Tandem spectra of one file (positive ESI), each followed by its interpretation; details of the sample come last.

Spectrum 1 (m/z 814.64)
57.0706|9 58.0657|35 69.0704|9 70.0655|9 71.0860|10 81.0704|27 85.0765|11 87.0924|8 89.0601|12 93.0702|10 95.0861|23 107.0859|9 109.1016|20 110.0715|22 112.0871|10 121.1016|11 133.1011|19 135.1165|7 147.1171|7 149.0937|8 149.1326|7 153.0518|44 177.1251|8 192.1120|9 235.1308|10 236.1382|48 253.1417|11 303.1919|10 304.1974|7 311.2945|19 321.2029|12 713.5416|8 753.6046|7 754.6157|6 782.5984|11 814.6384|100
By mass alone: 149.1326 C11H17+, 147.1171 C11H15+, 133.1011 C10H13+, 121.1016 C9H13+, 112.0871 C5H10N3+, 110.0715 C5H8N3+, 109.1016 C8H13+, 107.0859 C8H11+, 95.0861 C7H11+, 93.0702 C7H9+, 89.0601 C4H9O2+, 85.0765 C4H9N2+, 81.0704 C6H9+, 71.0860 C5H11+, 70.0655 C4H8N+, 69.0704 C5H9+, 58.0657 C3H8N+. Possible markers: 110.0715 (histidine immonium), 89.0601 (polyethylene glycol unit), 70.0655 (proline immonium). Elutes at 10.2 min.

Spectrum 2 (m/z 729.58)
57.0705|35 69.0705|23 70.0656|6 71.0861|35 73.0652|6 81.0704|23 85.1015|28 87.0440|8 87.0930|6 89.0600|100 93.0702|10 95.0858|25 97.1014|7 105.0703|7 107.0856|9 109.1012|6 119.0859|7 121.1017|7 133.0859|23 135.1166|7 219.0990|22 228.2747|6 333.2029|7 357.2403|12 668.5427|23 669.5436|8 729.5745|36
By mass alone: 135.1166 C10H15+, 133.0859 C6H13O3+, 121.1017 C9H13+, 119.0859 C9H11+, 109.1012 C8H13+, 107.0856 C8H11+, 105.0703 C8H9+, 97.1014 C7H13+, 95.0858 C7H11+, 93.0702 C7H9+, 89.0600 C4H9O2+, 87.0440 C4H7O2+, 85.1015 C6H13+, 81.0704 C6H9+, 73.0652 C4H9O+, 71.0861 C5H11+, 70.0656 C4H8N+, 57.0705 C4H9+. Possible markers: 133.0859 (polyethylene glycol unit), 89.0600 (polyethylene glycol unit). Elutes at 10.6 min.

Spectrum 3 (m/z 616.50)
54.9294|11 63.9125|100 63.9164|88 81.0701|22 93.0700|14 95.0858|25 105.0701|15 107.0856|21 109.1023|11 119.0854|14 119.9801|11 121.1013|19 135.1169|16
By mass alone: 135.1169 C10H15+, 121.1013 C9H13+, 119.0854 C9H11+, 107.0856 C8H11+, 105.0701 C8H9+, 95.0858 C7H11+, 93.0700 C7H9+, 81.0701 C6H9+. Elutes at 10.6 min.

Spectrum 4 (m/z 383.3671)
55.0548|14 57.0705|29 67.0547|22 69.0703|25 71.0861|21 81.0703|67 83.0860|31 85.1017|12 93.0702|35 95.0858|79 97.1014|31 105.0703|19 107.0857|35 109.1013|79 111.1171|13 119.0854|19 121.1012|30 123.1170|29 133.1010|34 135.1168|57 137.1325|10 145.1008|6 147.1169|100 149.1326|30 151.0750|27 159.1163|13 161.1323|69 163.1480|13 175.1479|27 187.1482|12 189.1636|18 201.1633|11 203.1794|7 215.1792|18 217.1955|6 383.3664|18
By mass alone: 163.1480 C12H19+, 161.1323 C12H17+, 149.1326 C11H17+, 147.1169 C11H15+, 137.1325 C10H17+, 135.1168 C10H15+, 133.1010 C10H13+, 123.1170 C9H15+, 121.1012 C9H13+, 119.0854 C9H11+, 111.1171 C8H15+, 109.1013 C8H13+, 107.0857 C8H11+, 105.0703 C8H9+, 97.1014 C7H13+, 95.0858 C7H11+, 93.0702 C7H9+, 85.1017 C6H13+, 83.0860 C6H11+, 81.0703 C6H9+, 71.0861 C5H11+, 69.0703 C5H9+, 67.0547 C5H7+, 55.0548 C4H7+. Elutes at 10.9 min.

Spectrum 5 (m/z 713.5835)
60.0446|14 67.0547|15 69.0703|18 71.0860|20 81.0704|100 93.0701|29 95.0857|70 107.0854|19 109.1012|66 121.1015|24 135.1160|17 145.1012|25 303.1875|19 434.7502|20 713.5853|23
By mass alone: 145.1012 C11H13+, 121.1015 C9H13+, 109.1012 C8H13+, 107.0854 C8H11+, 95.0857 C7H11+, 93.0701 C7H9+, 81.0704 C6H9+, 71.0860 C5H11+, 69.0703 C5H9+, 67.0547 C5H7+, 60.0446 C2H6NO+. Elutes at 10.9 min.

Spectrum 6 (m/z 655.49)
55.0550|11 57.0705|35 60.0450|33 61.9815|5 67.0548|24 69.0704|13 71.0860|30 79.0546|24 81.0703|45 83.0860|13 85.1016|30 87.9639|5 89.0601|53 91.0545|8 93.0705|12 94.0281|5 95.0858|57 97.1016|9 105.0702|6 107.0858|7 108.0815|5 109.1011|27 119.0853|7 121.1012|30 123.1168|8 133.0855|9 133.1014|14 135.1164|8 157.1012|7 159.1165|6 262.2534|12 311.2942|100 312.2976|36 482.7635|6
By mass alone: 157.1012 C12H13+, 133.1014 C10H13+, 123.1168 C9H15+, 121.1012 C9H13+, 119.0853 C9H11+, 109.1011 C8H13+, 107.0858 C8H11+, 105.0702 C8H9+, 97.1016 C7H13+, 95.0858 C7H11+, 93.0705 C7H9+, 91.0545 C7H7+, 89.0601 C4H9O2+, 85.1016 C6H13+, 83.0860 C6H11+, 81.0703 C6H9+, 79.0546 C6H7+, 71.0860 C5H11+, 69.0704 C5H9+, 67.0548 C5H7+. Possible markers: 89.0601 (polyethylene glycol unit). Elutes at 10.6 min.

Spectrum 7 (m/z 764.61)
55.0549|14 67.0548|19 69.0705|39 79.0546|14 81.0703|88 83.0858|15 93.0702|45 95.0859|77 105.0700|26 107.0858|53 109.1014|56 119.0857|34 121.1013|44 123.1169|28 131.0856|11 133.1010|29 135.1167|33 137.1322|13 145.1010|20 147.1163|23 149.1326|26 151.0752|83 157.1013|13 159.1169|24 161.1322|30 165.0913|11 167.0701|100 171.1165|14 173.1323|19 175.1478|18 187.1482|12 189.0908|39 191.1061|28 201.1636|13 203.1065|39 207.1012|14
By mass alone: 173.1323 C13H17+, 165.0913 C10H13O2+, 159.1169 C12H15+, 157.1013 C12H13+, 149.1326 C11H17+, 145.1010 C11H13+, 137.1322 C10H17+, 135.1167 C10H15+, 133.1010 C10H13+, 131.0856 C10H11+, 123.1169 C9H15+, 121.1013 C9H13+, 119.0857 C9H11+, 109.1014 C8H13+, 107.0858 C8H11+, 105.0700 C8H9+, 95.0859 C7H11+, 93.0702 C7H9+, 83.0858 C6H11+, 81.0703 C6H9+, 79.0546 C6H7+, 69.0705 C5H9+, 67.0548 C5H7+. Elutes at 10.9 min.

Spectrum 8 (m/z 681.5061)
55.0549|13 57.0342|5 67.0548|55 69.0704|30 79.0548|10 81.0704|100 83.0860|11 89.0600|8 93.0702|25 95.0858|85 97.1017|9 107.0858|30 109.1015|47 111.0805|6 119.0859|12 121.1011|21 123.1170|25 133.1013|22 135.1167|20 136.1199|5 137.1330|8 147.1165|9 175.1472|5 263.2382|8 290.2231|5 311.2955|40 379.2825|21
By mass alone: 137.1330 C10H17+, 135.1167 C10H15+, 133.1013 C10H13+, 123.1170 C9H15+, 121.1011 C9H13+, 119.0859 C9H11+, 111.0805 C7H11O+, 109.1015 C8H13+, 107.0858 C8H11+, 97.1017 C7H13+, 95.0858 C7H11+, 93.0702 C7H9+, 89.0600 C4H9O2+, 83.0860 C6H11+, 81.0704 C6H9+, 79.0548 C6H7+, 69.0704 C5H9+, 67.0548 C5H7+. Elutes at 10.4 min.

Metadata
Source: Euphorbiaceae
Instrument: Q-Exactive Plus
Preparation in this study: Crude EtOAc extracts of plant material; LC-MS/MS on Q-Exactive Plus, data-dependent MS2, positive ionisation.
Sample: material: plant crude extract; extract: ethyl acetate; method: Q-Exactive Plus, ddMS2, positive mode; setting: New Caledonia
Dataset: New Caledonian Euphorbiaceae part2
